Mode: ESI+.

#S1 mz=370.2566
mz 81.0695 y 33 label C6H9+,
mz 95.0850 y 29 label C7H11+,
mz 107.0850 y 35 label C8H11+,
mz 109.1006 y 26 label C8H13+,
mz 111.0798 y 25 label C7H11O+,
mz 121.1004 y 28 label C9H13+,
mz 125.0953 y 38 label C8H13O+,
mz 133.1004 y 26 label C10H13+,
mz 139.0746 y 30 label C8H11O2+,
mz 167.1055 y 29 label C10H15O2+,
mz 173.1312 y 27 label C13H17+,
mz 195.1008 y 39 label C11H15O3+,
mz 209.1524 y 47 label C13H21O2+,
mz 293.2089 y 29 label C18H29O3+ (loss of C2H7NO2),
mz 303.1581 y 36,
mz 307.2249 y 26 label C19H31O3+ (loss of CH5NO2),
mz 317.2090 y 57 label C20H29O3+ (loss of 2 H2O + NH3),
mz 321.1676 y 46,
mz 334.2340 y 53,
mz 335.2194 y 80 label C20H31O4+ (loss of H2O + NH3),
mz 339.1783 y 100,
mz 353.2304 y 96 label C20H33O5+ (loss of NH3)
Assignment: Ion C20H36NO5+, likely [M+NH4]+ of C20H32O5; structure open. RT = 8.7 min

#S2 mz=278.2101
mz 69.0697 y 1 label C5H9+,
mz 80.9474 y 2,
mz 109.0642 y 1,
mz 114.0543 y 1 label C5H8NO2+,
mz 120.0437 y 1 label C7H6NO+,
mz 121.1006 y 1 label C9H13+,
mz 123.0795 y 1 label C8H11O+,
mz 150.1268 y 1 label C10H16N+,
mz 165.1263 y 2 label C11H17O+,
mz 218.1171 y 1,
mz 218.1892 y 7 label C15H24N+ (loss of C2H4O2),
mz 233.1524 y 1,
mz 242.1891 y 1 label C17H24N+ (loss of 2 H2O),
mz 246.1124 y 1,
mz 246.1475 y 7,
mz 246.1838 y 14 label C16H24NO+ (loss of CH4O),
mz 260.1293 y 1,
mz 260.1637 y 1,
mz 260.1995 y 2 label C17H26NO+ (loss of H2O),
mz 260.2358 y 1,
mz 261.1463 y 1,
mz 278.2100 y 100 label precursor
Assignment: Ion C17H28NO2+, likely [M+H]+ of C17H27NO2; structure open. RT = 7.1 min

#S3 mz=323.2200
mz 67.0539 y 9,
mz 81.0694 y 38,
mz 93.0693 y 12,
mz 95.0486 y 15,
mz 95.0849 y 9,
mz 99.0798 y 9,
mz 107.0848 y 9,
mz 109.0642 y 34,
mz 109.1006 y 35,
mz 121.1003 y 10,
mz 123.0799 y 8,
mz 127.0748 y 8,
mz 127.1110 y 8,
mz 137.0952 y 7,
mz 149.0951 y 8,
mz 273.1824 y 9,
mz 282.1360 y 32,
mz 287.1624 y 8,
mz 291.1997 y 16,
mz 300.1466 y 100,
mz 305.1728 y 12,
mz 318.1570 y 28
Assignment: Ion formula probably C19H31O4+. RT = 6.9 min

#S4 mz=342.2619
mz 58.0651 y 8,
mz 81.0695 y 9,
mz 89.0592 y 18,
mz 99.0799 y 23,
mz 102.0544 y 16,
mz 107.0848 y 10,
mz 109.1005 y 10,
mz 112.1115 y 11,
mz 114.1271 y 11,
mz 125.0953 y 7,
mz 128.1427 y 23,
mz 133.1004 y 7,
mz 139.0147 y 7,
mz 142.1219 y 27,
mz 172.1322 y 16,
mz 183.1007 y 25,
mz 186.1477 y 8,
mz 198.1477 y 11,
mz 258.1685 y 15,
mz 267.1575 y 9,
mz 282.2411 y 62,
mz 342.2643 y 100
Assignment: Mass differences fit C2H4O2 to 282.2411. Ranked ion formulas (unconfirmed): C19H36NO4+ 0.88. If C19H36NO4+: fragments: 282.2411 C17H32NO2+, 258.1685 C13H24NO4+, 198.1477 C11H20NO2+, 186.1477 C10H20NO2+, 183.1007 C10H15O3+, 172.1322 C9H18NO2+, 142.1219 C8H16NO+, 133.1004 C10H13+, 128.1427 C8H18N+, 125.0953 C8H13O+, 114.1271 C7H16N+, 112.1115 C7H14N+, 109.1005 C8H13+, 107.0848 C8H11+, 102.0544 C4H8NO2+, 99.0799 C6H11O+, 81.0695 C6H9+, 58.0651 C3H8N+. RT = 7.2 min

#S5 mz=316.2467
mz 67.0539 y 8 label C5H7+,
mz 99.0799 y 8 label C6H11O+,
mz 109.1006 y 32 label C8H13+,
mz 116.1062 y 8 label C6H14NO+,
mz 125.0954 y 9 label C8H13O+,
mz 130.1221 y 23 label C7H16NO+,
mz 139.0746 y 8 label C8H11O2+,
mz 152.1061 y 14 label C9H14NO+,
mz 153.0901 y 12 label C9H13O2+,
mz 156.1012 y 12 label C8H14NO2+,
mz 170.1167 y 59 label C9H16NO2+,
mz 184.1326 y 9 label C10H18NO2+,
mz 200.1637 y 12 label C11H22NO2+,
mz 202.1427 y 100 label C10H20NO3+,
mz 229.1323 y 15,
mz 257.1271 y 36,
mz 263.1630 y 10,
mz 281.1732 y 8,
mz 289.1535 y 10,
mz 298.2408 y 21,
mz 299.1376 y 7,
mz 316.2477 y 13 label precursor
Assignment: Ion formula probably C17H34NO4+. RT = 6.7 min

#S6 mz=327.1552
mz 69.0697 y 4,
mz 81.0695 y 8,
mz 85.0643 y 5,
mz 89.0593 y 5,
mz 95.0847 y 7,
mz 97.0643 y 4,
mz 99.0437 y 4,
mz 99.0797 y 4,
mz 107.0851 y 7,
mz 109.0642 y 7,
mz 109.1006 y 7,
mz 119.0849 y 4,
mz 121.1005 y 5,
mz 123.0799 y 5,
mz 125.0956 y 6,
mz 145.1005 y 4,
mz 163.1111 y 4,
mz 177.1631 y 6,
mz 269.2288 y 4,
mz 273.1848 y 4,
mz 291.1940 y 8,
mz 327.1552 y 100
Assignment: By mass alone: 163.1111 C11H15O+, 145.1005 C11H13+, 125.0956 C8H13O+, 123.0799 C8H11O+, 121.1005 C9H13+, 119.0849 C9H11+, 109.1006 C8H13+, 109.0642 C7H9O+, 107.0851 C8H11+, 99.0797 C6H11O+, 99.0437 C5H7O2+, 97.0643 C6H9O+, 95.0847 C7H11+, 89.0593 C4H9O2+, 85.0643 C5H9O+, 81.0695 C6H9+, 69.0697 C5H9+. Often a marker: 89.0593 (polyethylene glycol unit); isomers are possible. RT = 6.7 min

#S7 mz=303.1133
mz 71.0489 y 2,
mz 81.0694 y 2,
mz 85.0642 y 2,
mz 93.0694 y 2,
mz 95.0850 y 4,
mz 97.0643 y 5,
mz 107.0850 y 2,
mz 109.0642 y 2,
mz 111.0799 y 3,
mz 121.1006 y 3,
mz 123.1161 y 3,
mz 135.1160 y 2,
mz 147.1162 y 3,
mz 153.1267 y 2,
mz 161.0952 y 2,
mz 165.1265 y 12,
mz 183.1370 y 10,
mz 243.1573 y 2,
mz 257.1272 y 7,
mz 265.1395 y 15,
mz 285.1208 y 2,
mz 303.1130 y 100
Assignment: By mass alone: 165.1265 C11H17O+, 147.1162 C11H15+, 135.1160 C10H15+, 123.1161 C9H15+, 121.1006 C9H13+, 111.0799 C7H11O+, 109.0642 C7H9O+, 107.0850 C8H11+, 97.0643 C6H9O+, 95.0850 C7H11+, 93.0694 C7H9+, 85.0642 C5H9O+, 81.0694 C6H9+, 71.0489 C4H7O+. RT = 7.4 min

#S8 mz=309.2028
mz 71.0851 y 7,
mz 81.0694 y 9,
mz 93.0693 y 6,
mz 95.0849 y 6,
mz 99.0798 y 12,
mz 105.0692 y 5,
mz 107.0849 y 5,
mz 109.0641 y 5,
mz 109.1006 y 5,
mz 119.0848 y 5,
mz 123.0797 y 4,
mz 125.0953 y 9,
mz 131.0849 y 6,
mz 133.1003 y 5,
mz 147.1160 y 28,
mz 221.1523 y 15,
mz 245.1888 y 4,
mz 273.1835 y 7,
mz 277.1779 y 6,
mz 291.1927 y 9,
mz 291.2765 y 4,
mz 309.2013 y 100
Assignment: Mass differences fit H2O to 291.1927. By mass alone: 125.0953 C8H13O+, 109.1006 C8H13+, 109.0641 C7H9O+, 107.0849 C8H11+, 105.0692 C8H9+, 99.0798 C6H11O+, 95.0849 C7H11+, 93.0693 C7H9+, 81.0694 C6H9+, 71.0851 C5H11+. RT = 8.7 min

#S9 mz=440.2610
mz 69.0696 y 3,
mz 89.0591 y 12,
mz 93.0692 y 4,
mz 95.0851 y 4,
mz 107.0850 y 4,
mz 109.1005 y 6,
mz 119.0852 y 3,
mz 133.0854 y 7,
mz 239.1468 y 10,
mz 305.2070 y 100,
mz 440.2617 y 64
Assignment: By mass alone: 133.0854 C6H13O3+, 109.1005 C8H13+, 89.0591 C4H9O2+. RT = 8.6 min

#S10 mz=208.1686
mz 55.0543 y 12 label C4H7+,
mz 57.0698 y 14 label C4H9+,
mz 67.0540 y 23 label C5H7+,
mz 69.0696 y 14 label C5H9+,
mz 71.0852 y 13 label C5H11+,
mz 79.0538 y 28 label C6H7+,
mz 81.0694 y 44 label C6H9+,
mz 82.0647 y 15 label C5H8N+,
mz 83.0850 y 12 label C6H11+,
mz 84.0803 y 12 label C5H10N+,
mz 84.9592 y 39,
mz 93.0693 y 36 label C7H9+,
mz 95.0850 y 31 label C7H11+,
mz 96.0802 y 26 label C6H10N+,
mz 107.0849 y 39 label C8H11+,
mz 110.0958 y 33 label C7H12N+ (loss of C6H10O),
mz 121.1004 y 26 label C9H13+ (loss of C4H9NO),
mz 124.1114 y 44 label C8H14N+ (loss of C5H8O),
mz 138.1270 y 29 label C9H16N+ (loss of C4H6O),
mz 143.9960 y 12,
mz 180.1736 y 100 label C12H22N+ (loss of CO),
mz 208.1686 y 24 label precursor
Assignment: Ion formula probably C13H22NO+. RT = 6.9 min

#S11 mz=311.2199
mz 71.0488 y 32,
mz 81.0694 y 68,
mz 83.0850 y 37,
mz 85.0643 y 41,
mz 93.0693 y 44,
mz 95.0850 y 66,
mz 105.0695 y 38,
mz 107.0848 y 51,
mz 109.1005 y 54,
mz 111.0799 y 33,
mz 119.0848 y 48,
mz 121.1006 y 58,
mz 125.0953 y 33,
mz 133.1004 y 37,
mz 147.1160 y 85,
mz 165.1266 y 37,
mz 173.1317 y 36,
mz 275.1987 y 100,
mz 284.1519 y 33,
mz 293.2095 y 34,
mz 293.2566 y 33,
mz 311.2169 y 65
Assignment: Mass differences fit H2O to 293.2095, 2 H2O to 275.1987. By mass alone: 165.1266 C11H17O+, 147.1160 C11H15+, 133.1004 C10H13+, 125.0953 C8H13O+, 121.1006 C9H13+, 119.0848 C9H11+, 111.0799 C7H11O+, 109.1005 C8H13+, 107.0848 C8H11+, 105.0695 C8H9+, 95.0850 C7H11+, 93.0693 C7H9+, 85.0643 C5H9O+, 83.0850 C6H11+, 81.0694 C6H9+, 71.0488 C4H7O+. RT = 7.7 min

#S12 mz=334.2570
mz 71.0111 y 7,
mz 73.0623 y 58,
mz 81.0696 y 7 label C6H9+,
mz 90.9757 y 9,
mz 93.0696 y 12 label C7H9+,
mz 113.0952 y 8 label C7H13O+,
mz 124.0751 y 10 label C7H10NO+,
mz 153.8752 y 9,
mz 165.0896 y 12 label C10H13O2+,
mz 193.1577 y 40,
mz 221.1528 y 100 label C14H21O2+,
mz 239.1623 y 73 label C14H23O3+ (loss of C3H13NO2),
mz 253.1788 y 11 label C15H25O3+ (loss of C2H11NO2),
mz 257.0920 y 15,
mz 257.1742 y 12 label C14H25O4+ (loss of C3H11NO),
mz 289.1997 y 13 label C15H29O5+ (loss of C2H7N),
mz 316.1896 y 15,
mz 316.2257 y 15,
mz 316.2624 y 10
Assignment: Ion formula probably C17H36NO5+. RT = 6.7 min

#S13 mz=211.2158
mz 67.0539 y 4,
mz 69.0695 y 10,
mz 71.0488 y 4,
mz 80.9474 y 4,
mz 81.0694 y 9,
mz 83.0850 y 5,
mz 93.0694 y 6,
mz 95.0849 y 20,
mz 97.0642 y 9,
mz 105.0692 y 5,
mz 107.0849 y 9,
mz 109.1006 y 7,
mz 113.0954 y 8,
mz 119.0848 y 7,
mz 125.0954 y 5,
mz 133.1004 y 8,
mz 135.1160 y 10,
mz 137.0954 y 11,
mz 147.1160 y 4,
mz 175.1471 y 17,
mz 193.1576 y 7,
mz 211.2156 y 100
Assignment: By mass alone: 109.1006 C8H13+, 95.0849 C7H11+, 83.0850 C6H11+, 81.0694 C6H9+, 69.0695 C5H9+, 67.0539 C5H7+. RT = 8.3 min

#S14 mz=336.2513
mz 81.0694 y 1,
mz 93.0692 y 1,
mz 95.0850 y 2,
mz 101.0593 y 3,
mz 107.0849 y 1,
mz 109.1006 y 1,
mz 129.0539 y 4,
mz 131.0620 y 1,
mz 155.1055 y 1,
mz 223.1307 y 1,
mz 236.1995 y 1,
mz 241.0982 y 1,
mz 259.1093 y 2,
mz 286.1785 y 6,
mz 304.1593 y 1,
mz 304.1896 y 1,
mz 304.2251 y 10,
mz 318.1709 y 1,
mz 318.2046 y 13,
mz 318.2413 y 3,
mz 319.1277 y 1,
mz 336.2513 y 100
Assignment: Ion formula probably C20H34NO3+. RT = 7.8 min

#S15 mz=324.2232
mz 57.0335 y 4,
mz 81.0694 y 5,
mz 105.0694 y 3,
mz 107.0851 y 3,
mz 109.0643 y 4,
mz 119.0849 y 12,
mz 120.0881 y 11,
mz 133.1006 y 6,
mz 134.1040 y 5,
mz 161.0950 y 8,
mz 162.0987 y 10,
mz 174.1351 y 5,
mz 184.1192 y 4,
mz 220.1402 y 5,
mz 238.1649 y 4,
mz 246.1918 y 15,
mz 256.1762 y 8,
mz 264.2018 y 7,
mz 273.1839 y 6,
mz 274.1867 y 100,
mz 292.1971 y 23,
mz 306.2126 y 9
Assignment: Ion formula C19H31O4+; adduct and structure open. What was isolated is the M+1 isotope of that ion. RT = 8.5 min

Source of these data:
Source given for the study: environmental samples
Sample: material: algae extract; method: laboratory 30; extract: PPL solid-phase extraction
Dataset: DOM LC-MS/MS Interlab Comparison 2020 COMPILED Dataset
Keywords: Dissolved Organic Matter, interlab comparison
